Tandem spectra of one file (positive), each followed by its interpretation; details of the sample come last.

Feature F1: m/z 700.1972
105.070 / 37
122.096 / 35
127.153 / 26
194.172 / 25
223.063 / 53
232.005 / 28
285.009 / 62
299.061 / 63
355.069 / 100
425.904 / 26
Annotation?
Fragments with one fitting formula: 122.096 C8H12N+, 105.070 C8H9+. No formula scored well. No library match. RT 8.3 min. Energy setting: 30.

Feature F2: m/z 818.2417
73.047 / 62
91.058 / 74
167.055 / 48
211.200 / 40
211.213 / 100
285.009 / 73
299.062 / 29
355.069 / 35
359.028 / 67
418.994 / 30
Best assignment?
No formula scored well. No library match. RT 8.3 min. Energy setting: 30.

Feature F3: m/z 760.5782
59.061 / 57
60.056 / 13
87.044 / 17 = C4H7O2+
89.060 / 100 = C4H9O2+
133.086 / 46 = C6H13O3+
156.966 / 12
177.112 / 17 = C8H17O4+
384.325 / 63
401.352 / 29
699.979 / 17
Best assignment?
Best ion formula, uncertain: C38H82NO13+. Estimated probability 0.64. RT 8.3 min. Energy setting: 30.
Possible structures for C38H78O13 [M+NH4]+ (probability): CCCCCCCCCCCCCCOCCOCCOCCOCCOCCOCCOCCOCCOCCOCCOCCOCCO 0.10 | other 0.90

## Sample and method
Mass spectrometer: Thermo Q Exactive HF-X Orbitrap
Method: reversed phase C30, polarity switching
Run type: pooled QC
Sample metadata: sec fraction: QC Pool; chromatography: Reversed phase; Thermo Accucore C30 (150 x 2.1 mm, 2.6 µm); sample source: Plasma VLDL Fraction
Study: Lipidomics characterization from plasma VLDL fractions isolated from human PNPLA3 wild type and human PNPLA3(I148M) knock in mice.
